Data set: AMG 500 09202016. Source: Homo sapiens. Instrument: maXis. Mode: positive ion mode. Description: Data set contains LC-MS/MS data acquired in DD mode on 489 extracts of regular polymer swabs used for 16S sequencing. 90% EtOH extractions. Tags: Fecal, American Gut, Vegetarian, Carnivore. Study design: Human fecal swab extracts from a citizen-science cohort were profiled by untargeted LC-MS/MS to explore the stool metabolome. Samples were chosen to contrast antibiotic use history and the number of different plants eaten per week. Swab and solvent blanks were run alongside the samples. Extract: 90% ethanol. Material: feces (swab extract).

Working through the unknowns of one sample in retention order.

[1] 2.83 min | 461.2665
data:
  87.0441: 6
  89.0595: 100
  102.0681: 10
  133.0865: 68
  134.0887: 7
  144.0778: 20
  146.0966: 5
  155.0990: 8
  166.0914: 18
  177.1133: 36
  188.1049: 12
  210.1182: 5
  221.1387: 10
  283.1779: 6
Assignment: Fragments with one fitting formula: 133.0865 C6H13O3+, 89.0595 C4H9O2+, 87.0441 C4H7O2+. Often a marker: 133.0865 (polyethylene glycol unit), 89.0595 (polyethylene glycol unit); isomers are possible.

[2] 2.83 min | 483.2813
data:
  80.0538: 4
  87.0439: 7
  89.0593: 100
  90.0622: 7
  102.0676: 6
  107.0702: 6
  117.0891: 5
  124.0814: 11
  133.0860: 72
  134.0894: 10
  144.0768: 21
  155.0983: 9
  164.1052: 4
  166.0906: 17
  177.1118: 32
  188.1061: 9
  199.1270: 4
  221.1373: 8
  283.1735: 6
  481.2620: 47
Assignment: Fragments with one fitting formula: 107.0702 C4H11O3+, 89.0593 C4H9O2+, 87.0439 C4H7O2+. Often a marker: 89.0593 (polyethylene glycol unit); isomers are possible.

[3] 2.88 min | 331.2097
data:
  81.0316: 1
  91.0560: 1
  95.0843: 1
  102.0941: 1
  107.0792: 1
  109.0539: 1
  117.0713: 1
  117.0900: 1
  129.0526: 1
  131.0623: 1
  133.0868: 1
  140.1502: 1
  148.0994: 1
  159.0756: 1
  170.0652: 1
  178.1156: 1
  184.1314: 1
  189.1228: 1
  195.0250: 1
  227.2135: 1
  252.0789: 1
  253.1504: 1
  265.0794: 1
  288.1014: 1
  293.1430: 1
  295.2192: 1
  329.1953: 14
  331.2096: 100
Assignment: Ion formula C15H32NaO6+; adduct and structure open. Another ion of the same compound would help confirm this.

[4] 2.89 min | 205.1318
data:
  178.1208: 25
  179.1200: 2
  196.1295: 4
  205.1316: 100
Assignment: Tentative composition C10H18N2NaO+. This scan alone may not settle the call.
Peak formulas, by exact mass: 178.1208 C9H17NNaO+ (HCN lost); 205.1316 C10H18N2NaO+ precursor

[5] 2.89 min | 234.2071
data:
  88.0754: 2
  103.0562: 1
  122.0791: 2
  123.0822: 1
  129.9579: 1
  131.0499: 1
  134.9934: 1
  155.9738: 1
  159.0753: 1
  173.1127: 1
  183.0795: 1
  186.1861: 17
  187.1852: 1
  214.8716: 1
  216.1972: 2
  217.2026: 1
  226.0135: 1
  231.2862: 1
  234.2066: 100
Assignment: Ion C12H28NO3+, likely [M+H]+ of C12H27NO3; structure open. This scan alone may not settle the call.
Peak formulas, by exact mass: 88.0754 C4H10NO+ (C8H18O2 lost); 186.1861 C11H24NO+ (CH4O2 lost); 216.1972 C12H26NO2+ (H2O lost); 234.2066 C12H28NO3+ precursor

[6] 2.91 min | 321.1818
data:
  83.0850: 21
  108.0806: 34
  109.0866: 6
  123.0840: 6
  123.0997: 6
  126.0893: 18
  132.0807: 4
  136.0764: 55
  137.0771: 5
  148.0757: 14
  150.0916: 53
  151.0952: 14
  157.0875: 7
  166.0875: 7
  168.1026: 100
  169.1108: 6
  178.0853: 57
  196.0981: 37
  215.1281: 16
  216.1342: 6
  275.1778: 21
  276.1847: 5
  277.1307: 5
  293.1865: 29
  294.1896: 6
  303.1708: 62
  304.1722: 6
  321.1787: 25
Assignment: Ion C17H25N2O4+, likely [M+H]+ of C17H24N2O4; structure open.
Peak formulas, by exact mass: 83.0850 C6H11+; 108.0806 C7H10N+; 132.0807 C9H10N+ (C8H15NO4 lost); 136.0764 C8H10NO+ (C9H15NO3 lost); 148.0757 C9H10NO+ (C8H15NO3 lost); 150.0916 C9H12NO+ (C8H13NO3 lost); 166.0875 C9H12NO2+ (C8H13NO2 lost); 168.1026 C9H14NO2+ (C8H11NO2 lost); 178.0853 C10H12NO2+ (C7H13NO2 lost); 196.0981 C10H14NO3+ (C7H11NO lost); 215.1281 C11H19O4+ (C6H6N2 lost); 293.1865 C16H25N2O3+ (CO lost); 303.1708 C17H23N2O3+ (H2O lost); 321.1787 C17H25N2O4+ precursor

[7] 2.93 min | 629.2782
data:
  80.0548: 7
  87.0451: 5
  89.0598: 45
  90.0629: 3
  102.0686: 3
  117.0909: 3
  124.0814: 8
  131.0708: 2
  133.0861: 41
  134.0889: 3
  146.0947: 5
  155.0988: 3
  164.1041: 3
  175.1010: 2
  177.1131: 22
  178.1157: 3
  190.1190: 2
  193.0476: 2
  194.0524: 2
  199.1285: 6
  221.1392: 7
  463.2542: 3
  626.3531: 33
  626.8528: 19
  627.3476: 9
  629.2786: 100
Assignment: Fragments with one fitting formula: 89.0598 C4H9O2+, 87.0451 C4H7O2+. Often a marker: 89.0598 (polyethylene glycol unit); isomers are possible.

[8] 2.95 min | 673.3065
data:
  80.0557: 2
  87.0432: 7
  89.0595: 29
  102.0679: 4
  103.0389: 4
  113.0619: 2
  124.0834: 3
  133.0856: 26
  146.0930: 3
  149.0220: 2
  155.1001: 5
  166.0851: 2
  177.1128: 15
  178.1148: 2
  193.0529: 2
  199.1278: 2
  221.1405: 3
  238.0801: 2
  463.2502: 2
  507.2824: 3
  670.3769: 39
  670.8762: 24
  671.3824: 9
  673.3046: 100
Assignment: Ion C30H50NaO15+, likely [M+Na]+ of C30H50O15; structure open.
Peak formulas, by exact mass: 87.0432 C4H7O2+; 89.0595 C4H9O2+; 103.0389 C4H7O3+; 133.0856 C6H13O3+; 149.0220 C6H6NaO3+; 177.1128 C8H17O4+; 463.2502 C20H40NaO10+; 507.2824 C24H43O11+ (C6H7NaO4 lost); 673.3046 C30H50NaO15+ precursor

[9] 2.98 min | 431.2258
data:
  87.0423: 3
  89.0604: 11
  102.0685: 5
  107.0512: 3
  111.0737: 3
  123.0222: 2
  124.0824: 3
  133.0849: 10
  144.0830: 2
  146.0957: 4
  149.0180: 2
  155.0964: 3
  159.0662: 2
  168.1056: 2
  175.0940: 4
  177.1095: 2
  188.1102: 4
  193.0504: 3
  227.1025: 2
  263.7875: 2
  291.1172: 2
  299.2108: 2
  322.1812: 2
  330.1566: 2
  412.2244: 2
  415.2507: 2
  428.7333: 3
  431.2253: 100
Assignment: Tentative composition C19H36NaO9+. Another ion of the same compound would help confirm this.

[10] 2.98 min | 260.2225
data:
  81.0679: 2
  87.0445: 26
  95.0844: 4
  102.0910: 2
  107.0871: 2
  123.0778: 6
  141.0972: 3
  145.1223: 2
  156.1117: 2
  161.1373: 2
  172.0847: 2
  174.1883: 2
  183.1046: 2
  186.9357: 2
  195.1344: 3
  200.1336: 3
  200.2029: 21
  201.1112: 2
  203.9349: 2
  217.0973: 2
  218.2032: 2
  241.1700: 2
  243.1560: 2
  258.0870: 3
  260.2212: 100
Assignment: Tentative composition C14H30NO3+.

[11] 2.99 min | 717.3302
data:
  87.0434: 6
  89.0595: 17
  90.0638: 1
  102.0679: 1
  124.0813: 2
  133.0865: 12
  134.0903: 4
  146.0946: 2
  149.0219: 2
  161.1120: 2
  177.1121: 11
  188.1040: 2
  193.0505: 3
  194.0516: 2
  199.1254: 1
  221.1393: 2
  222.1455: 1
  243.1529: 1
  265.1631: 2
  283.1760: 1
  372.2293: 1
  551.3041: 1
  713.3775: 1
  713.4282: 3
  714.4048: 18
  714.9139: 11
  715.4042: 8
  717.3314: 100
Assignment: Fragments with one fitting formula: 133.0865 C6H13O3+, 89.0595 C4H9O2+, 87.0434 C4H7O2+. Often a marker: 133.0865 (polyethylene glycol unit), 89.0595 (polyethylene glycol unit); isomers are possible.

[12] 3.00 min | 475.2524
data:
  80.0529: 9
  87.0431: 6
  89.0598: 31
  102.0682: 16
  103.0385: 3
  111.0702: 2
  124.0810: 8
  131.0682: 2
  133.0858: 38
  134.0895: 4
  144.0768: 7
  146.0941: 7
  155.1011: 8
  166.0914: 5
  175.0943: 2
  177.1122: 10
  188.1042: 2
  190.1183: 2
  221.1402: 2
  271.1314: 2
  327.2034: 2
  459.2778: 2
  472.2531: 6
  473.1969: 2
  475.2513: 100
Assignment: Ion C21H40NaO10+, likely [M+Na]+ of C21H40O10; structure open. Another ion of the same compound would help confirm this.
Peak formulas, by exact mass: 87.0431 C4H7O2+; 89.0598 C4H9O2+; 103.0385 C4H7O3+; 133.0858 C6H13O3+; 177.1122 C8H17O4+; 327.2034 C14H31O8+ (C7H9NaO2 lost); 475.2513 C21H40NaO10+ precursor

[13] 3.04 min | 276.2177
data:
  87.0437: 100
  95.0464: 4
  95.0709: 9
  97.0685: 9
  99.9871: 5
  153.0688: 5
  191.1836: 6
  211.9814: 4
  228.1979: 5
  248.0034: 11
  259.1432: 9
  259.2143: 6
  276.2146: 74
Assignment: Fragments with one fitting formula: 87.0437 C4H7O2+. Formula candidates: C14H30NO4+, score 0.08.

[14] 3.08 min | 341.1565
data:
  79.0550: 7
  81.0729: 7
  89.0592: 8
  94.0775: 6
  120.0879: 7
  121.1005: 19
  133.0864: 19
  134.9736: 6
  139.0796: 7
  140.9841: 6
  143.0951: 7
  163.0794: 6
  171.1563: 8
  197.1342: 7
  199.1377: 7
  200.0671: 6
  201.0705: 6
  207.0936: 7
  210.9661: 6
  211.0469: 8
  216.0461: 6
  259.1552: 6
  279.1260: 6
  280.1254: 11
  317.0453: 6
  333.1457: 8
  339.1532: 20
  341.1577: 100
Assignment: Tentative composition C15H26NaO7+. The call may need more than this one scan.

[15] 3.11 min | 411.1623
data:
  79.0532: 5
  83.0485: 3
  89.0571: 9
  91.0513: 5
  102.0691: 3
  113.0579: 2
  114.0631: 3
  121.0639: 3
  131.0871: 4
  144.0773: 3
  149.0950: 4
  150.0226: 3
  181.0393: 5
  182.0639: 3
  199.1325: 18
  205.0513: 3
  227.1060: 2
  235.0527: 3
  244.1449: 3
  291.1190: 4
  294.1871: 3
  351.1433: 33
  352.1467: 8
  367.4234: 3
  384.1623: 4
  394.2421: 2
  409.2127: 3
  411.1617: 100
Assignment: Tentative composition C18H28NaO9+. This scan alone may not settle the call.
Peak formulas, by exact mass: 83.0485 C5H7O+; 113.0579 C4H10NaO2+; 121.0639 C8H9O+; 199.1325 C11H19O3+; 291.1190 C14H20NaO5+ (C4H8O4 lost); 411.1617 C18H28NaO9+ precursor

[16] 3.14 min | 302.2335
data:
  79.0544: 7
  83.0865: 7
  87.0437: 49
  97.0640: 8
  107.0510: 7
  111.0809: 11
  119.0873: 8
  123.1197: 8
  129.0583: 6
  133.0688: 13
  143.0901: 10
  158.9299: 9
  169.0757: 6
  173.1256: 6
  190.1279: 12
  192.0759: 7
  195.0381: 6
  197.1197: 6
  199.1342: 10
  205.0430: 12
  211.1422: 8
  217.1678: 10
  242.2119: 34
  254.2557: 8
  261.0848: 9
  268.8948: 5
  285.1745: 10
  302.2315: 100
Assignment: Tentative composition C16H32NO4+.

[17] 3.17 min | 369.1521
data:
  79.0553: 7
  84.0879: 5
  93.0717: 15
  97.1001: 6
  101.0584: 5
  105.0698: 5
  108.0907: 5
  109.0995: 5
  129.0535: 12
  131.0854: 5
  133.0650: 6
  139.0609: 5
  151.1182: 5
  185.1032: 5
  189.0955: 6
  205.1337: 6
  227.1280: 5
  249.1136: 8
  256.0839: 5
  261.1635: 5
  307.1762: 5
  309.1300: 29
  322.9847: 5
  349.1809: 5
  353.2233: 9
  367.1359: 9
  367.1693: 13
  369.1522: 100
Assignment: Tentative composition C16H26NaO8+.

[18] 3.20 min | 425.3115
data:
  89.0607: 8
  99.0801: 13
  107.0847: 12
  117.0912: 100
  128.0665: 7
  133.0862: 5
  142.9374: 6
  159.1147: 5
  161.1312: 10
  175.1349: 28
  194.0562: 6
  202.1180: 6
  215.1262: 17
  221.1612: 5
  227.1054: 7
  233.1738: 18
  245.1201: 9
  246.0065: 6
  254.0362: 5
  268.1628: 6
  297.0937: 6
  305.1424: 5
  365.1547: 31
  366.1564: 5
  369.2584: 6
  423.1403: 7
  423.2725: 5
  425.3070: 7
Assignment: Tentatively PPG (7), CC(O)COC(C)COC(C)COC(C)COC(C)COC(C)COC(C)CO (C21H44O8, [M+H]+).
Possible structures for C21H44O8 [M+H]+ (probability): PPG (7), CC(O)COC(C)COC(C)COC(C)COC(C)COC(C)COC(C)CO: 52%; CC(O)COCC(C)OCC(C)OCC(C)OCC(C)OCC(C)OCC(C)O: 10%; none of these: 38%
Peak formulas, by exact mass: 89.0607 C4H9O2+; 99.0801 C6H11O+; 107.0847 C8H11+; 117.0912 C6H13O2+; 133.0862 C6H13O3+; 233.1738 C12H25O4+ (C9H20O4 lost); 425.3070 C21H45O8+ precursor

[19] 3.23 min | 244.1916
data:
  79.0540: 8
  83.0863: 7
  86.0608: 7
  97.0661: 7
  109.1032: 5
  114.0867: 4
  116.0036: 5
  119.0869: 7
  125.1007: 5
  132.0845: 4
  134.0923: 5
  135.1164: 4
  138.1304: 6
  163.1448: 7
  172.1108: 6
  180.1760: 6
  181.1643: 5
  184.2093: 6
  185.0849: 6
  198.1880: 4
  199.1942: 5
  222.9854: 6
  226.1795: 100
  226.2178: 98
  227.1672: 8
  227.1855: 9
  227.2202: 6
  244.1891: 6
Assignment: Tentatively N-Undecanoylglycine, CCCCCCCCCCC(=O)NCC(=O)O or a related isomer (C13H25NO3, [M+H]+). This scan alone may not settle the call.
Possible structures for C13H25NO3 [M+H]+ (probability): N-Undecanoylglycine, CCCCCCCCCCC(=O)NCC(=O)O: 46%; none of these: 54%
Peak formulas, by exact mass: 79.0540 C6H7+ (C7H19NO3 lost); 83.0863 C6H11+ (C7H15NO3 lost); 86.0608 C4H8NO+ (C9H18O2 lost); 135.1164 C10H15+ (C3H11NO3 lost); 180.1760 C12H22N+ (CH2O2 + H2O lost); 226.1795 C13H24NO2+ (H2O lost); 244.1891 C13H26NO3+ precursor
